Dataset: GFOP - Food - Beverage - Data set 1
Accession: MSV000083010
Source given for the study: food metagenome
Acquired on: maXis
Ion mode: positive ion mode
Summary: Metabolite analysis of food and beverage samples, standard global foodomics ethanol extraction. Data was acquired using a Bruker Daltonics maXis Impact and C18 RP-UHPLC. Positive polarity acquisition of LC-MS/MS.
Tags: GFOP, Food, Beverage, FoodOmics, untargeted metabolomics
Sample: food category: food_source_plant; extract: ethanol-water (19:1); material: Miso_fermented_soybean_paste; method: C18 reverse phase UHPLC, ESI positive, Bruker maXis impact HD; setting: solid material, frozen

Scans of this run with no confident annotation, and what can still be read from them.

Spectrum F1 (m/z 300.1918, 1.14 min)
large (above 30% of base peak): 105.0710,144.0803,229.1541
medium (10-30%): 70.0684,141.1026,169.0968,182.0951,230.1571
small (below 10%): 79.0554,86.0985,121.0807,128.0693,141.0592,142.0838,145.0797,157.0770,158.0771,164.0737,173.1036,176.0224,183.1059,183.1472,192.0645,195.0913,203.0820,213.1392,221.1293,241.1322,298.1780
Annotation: Composition C14H26N3O4+; not identified further. A better scan would help confirm this.

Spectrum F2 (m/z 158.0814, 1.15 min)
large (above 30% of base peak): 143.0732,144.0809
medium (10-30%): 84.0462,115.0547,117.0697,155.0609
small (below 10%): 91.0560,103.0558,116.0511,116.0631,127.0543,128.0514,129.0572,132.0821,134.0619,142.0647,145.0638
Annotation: Best ion formula, uncertain: C7H12NO3+. A better scan would help confirm this. Some main peaks are unassigned, so the spectrum may be mixed.

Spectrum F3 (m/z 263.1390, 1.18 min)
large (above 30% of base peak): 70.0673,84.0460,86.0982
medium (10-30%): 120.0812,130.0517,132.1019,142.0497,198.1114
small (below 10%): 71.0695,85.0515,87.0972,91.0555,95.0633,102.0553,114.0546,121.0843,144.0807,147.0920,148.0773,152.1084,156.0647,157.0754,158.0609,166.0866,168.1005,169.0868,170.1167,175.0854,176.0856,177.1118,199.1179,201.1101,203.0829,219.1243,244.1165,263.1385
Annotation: Composition C14H19N2O3+; not identified further. A better scan would help confirm this. Some main peaks are unassigned, so the spectrum may be mixed.

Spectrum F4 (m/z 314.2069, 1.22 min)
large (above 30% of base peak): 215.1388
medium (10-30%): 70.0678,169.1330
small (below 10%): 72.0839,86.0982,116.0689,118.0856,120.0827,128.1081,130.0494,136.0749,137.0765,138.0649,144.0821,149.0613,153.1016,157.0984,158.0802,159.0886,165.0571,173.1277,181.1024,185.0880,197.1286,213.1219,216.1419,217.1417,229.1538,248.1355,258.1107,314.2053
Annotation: [M+H]+ of C15H27N3O4; a weak lead is Pro-Val-Val, CC(C)C(NC(=O)C(NC(=O)C1CCCN1)C(C)C)C(=O)O or something close to it. A better scan would help confirm this. Estimated probability 0.55.
Assigned peaks: 144.0821: C10H10N+; 197.1286: C10H17N2O2+; 215.1388: C10H19N2O3+; 314.2053: precursor
Possible structures for C15H27N3O4 [M+H]+ (probability): Pro-Val-Val, CC(C)C(NC(=O)C(NC(=O)C1CCCN1)C(C)C)C(=O)O 55%; something else 45%

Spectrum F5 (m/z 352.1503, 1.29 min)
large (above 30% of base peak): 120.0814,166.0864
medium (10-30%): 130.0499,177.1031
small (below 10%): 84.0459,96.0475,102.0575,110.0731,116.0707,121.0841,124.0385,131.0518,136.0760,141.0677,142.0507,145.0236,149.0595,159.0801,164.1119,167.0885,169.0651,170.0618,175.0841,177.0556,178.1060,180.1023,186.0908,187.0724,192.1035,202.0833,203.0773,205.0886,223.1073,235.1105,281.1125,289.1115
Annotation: [M+H]+ of C16H21N3O6; a weak lead is Glu-Gly-Phe, NC(CCC(=O)O)C(=O)NCC(=O)NC(Cc1ccccc1)C(=O)O or something close to it. Estimated probability 0.52.
Assigned peaks: 120.0814: C8H10N+; 130.0499: C5H8NO3+; 136.0760: C8H10NO+; 142.0507: C6H8NO3+; 149.0595: C9H9O2+; 166.0864: C9H12NO2+; 177.0556: C10H9O3+; 177.1031: C10H13N2O+; 187.0724: C7H11N2O4+
Possible structures for C16H21N3O6 [M+H]+ (probability): Glu-Gly-Phe, NC(CCC(=O)O)C(=O)NCC(=O)NC(Cc1ccccc1)C(=O)O 22%; NC(CCC(=O)NCC(=O)NC(Cc1ccccc1)C(=O)O)C(=O)O (in silico) 6%; something else 72%

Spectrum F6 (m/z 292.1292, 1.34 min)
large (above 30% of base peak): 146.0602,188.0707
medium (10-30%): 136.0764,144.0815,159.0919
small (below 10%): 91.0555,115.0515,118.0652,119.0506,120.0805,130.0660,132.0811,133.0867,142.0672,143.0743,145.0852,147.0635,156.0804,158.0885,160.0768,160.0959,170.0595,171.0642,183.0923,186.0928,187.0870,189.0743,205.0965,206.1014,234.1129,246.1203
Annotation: [M+H]+ of C14H17N3O4; a weak lead is NC(CO)C(=O)NC(Cc1c[nH]c2ccccc12)C(=O)O or something close to it. Estimated probability 0.68.
Assigned peaks: 118.0652: C8H8N+; 130.0660: C9H8N+; 132.0811: C9H10N+; 136.0764: C8H10NO+; 144.0815: C10H10N+; 146.0602: C9H8NO+; 159.0919: C10H11N2+; 188.0707: C11H10NO2+
Possible structures for C14H17N3O4 [M+H]+ (probability): NC(CO)C(=O)NC(Cc1c[nH]c2ccccc12)C(=O)O 68%; something else 32%

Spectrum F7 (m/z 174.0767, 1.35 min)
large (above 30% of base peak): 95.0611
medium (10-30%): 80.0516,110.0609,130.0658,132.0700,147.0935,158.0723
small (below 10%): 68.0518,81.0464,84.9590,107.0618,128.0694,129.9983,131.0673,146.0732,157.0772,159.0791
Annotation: Composition C7H12NO4+; not identified further. Possibly formed in the source. Some main peaks are unassigned, so the spectrum may be mixed.

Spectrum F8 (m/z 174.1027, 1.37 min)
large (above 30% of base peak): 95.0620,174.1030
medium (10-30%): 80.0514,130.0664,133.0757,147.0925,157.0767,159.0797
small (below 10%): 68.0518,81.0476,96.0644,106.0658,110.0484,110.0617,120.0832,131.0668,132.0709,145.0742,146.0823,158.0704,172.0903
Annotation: Losses from the precursor: NH3 to 157.0767, HCN to 147.0925. Low-mass fragments fit 157.0767 C10H9N2+, 147.0925 C9H11N2+, 146.0823 C6H12NO3+, 106.0658 C7H8N+. Formula: undetermined. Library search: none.

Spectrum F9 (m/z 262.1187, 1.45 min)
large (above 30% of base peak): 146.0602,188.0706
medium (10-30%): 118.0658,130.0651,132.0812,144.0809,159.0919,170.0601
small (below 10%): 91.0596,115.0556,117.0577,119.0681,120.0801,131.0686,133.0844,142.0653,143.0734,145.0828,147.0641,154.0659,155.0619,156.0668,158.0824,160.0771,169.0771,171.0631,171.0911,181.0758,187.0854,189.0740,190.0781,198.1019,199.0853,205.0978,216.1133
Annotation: [M+H]+ of C13H15N3O3; probably Glycyl-tryptophan, NCC(=O)NC(Cc1c[nH]c2ccccc12)C(=O)O or a near isomer. Estimated probability 0.71.
Assigned peaks: 118.0658: C8H8N+; 130.0651: C9H8N+; 132.0812: C9H10N+; 142.0653: C10H8N+; 144.0809: C10H10N+; 146.0602: C9H8NO+; 159.0919: C10H11N2+; 170.0601: C11H8NO+; 188.0706: C11H10NO2+
Possible structures for C13H15N3O3 [M+H]+ (probability): Glycyl-tryptophan, NCC(=O)NC(Cc1c[nH]c2ccccc12)C(=O)O 71%; something else 29%

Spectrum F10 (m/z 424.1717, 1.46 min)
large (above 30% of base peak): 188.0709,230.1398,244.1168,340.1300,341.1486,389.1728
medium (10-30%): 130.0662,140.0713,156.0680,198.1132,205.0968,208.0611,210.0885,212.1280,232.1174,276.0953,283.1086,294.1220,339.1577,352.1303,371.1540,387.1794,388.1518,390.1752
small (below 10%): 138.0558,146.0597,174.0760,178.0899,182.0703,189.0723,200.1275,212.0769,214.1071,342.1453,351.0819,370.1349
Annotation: Best ion formula, uncertain: C19H26N3O8+. Estimated probability 0.54.
Assigned peaks: 130.0662: C9H8N+; 138.0558: C7H8NO2+; 140.0713: C7H10NO2+; 146.0597: C9H8NO+; 156.0680: C10H8N2+•; 174.0760: C7H12NO4+; 188.0709: C11H10NO2+; 198.1132: C10H16NO3+; 208.0611: C10H10NO4+; 210.0885: C9H12N3O3+; 212.0769: C6H14NO7+; 212.1280: C11H18NO3+; 214.1071: C10H16NO4+; 230.1398: C11H20NO4+; 276.0953: C10H16N2O7+•; 283.1086: C16H15N2O3+; 294.1220: C14H18N2O5+•; 340.1300: C18H18N3O4+; 341.1486: C16H23NO7+•; 342.1453: C18H20N3O4+; 352.1303: C19H18N3O4+; 388.1518: C19H22N3O6+

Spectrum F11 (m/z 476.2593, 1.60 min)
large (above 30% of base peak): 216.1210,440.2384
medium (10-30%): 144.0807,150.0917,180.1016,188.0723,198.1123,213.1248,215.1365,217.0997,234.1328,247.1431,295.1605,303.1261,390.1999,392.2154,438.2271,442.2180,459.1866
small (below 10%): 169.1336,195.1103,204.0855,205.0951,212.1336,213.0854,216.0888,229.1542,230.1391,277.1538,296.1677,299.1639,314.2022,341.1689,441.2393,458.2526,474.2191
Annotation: Losses from the precursor: 2 H2O to 440.2384. Low-mass fragments fit 150.0917 C9H12NO+, 144.0807 C10H10N+. Formula: undetermined. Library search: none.

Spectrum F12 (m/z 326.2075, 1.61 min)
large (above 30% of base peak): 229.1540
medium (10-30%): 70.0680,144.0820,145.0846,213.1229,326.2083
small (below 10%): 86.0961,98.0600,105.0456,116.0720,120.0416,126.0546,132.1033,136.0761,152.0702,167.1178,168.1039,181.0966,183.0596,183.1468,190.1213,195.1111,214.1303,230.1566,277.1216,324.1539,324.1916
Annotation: Low-mass fragments fit 136.0761 C8H10NO+, 86.0961 C5H12N+. Formula: undetermined. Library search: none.

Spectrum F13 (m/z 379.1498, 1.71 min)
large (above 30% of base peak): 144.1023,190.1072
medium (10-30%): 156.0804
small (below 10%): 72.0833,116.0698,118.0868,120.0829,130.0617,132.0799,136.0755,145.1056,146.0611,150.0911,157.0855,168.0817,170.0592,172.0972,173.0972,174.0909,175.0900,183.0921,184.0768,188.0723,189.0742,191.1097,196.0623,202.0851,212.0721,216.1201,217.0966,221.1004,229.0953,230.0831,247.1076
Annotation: Best ion formula, uncertain: C18H23N2O7+. A better scan would help confirm this. Estimated probability 0.74.
Assigned peaks: 118.0868: C5H12NO2+; 136.0755: C8H10NO+; 144.1023: C7H14NO2+; 156.0804: C11H10N+; 172.0972: C8H14NO3+; 174.0909: C11H12NO+; 190.1072: C8H16NO4+; 247.1076: C13H15N2O3+

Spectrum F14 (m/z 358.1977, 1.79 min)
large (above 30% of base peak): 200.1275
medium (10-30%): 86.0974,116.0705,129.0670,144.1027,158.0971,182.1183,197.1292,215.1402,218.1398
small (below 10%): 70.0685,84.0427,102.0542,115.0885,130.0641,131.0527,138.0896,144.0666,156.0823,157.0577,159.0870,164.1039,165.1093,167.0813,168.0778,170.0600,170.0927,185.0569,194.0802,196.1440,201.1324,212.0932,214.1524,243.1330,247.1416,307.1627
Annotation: Best ion formula, uncertain: C16H28N3O6+. The call may need more than this one scan. Estimated probability 0.66.
Assigned peaks: 86.0974: C5H12N+; 116.0705: C5H10NO2+; 129.0670: C5H9N2O2+; 144.0666: C6H10NO3+; 144.1027: C7H14NO2+; 158.0971: C11H12N+; 164.1039: C5H14N3O3+; 167.0813: C8H11N2O2+; 168.0778: C7H10N3O2+; 170.0600: C11H8NO+; 170.0927: C7H12N3O2+; 182.1183: C10H16NO2+; 185.0569: C7H9N2O4+; 197.1292: C10H17N2O2+; 212.0932: C10H14NO4+; 215.1402: C10H19N2O3+; 218.1398: C10H20NO4+

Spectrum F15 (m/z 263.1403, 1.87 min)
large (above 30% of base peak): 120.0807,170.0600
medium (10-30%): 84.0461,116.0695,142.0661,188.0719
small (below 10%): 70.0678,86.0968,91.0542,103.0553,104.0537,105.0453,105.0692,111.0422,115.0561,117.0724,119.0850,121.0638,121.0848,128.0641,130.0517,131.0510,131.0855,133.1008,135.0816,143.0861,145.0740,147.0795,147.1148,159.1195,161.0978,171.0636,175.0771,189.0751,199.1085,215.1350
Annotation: Low-mass fragments fit 142.0661 C10H8N+, 131.0855 C10H11+, 120.0807 C8H10N+. Possible markers: 120.0807 (phenylalanine immonium). Formula: undetermined. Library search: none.

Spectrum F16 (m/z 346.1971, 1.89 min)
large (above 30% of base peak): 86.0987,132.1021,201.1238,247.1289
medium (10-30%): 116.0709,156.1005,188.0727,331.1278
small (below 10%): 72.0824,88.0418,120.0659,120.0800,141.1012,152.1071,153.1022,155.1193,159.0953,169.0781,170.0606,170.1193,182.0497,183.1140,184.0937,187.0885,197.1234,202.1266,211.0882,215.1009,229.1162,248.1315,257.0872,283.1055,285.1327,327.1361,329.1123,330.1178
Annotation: Ion C15H28N3O6+, likely [M+H]+ of C15H27N3O6; structure open. Estimated probability 0.77.
Assigned peaks: 116.0709: C5H10NO2+; 120.0659: C4H10NO3+; 132.1021: C6H14NO2+; 152.1071: C9H14NO+; 155.1193: C8H15N2O+; 183.1140: C9H15N2O2+; 201.1238: C9H17N2O3+; 247.1289: C10H19N2O5+
Possible structures for C15H27N3O6 [M+H]+ (probability): Leu-Asp-Val, CC(C)CC(N)C(=O)NC(CC(=O)O)C(=O)NC(C(=O)O)C(C)C 15%; Asp-Ile-Val, CCC(C)C(NC(=O)C(N)CC(=O)O)C(=O)NC(C(=O)O)C(C)C 13%; Val-Asp-Leu, CC(C)CC(NC(=O)C(CC(=O)O)NC(=O)C(N)C(C)C)C(=O)O 8%; Asp-Leu-Val, CC(C)CC(NC(=O)C(N)CC(=O)O)C(=O)NC(C(=O)O)C(C)C 8%; Val-Glu-Val, CC(C)C(N)C(=O)NC(CCC(=O)O)C(=O)NC(C(=O)O)C(C)C 6%; something else 50%
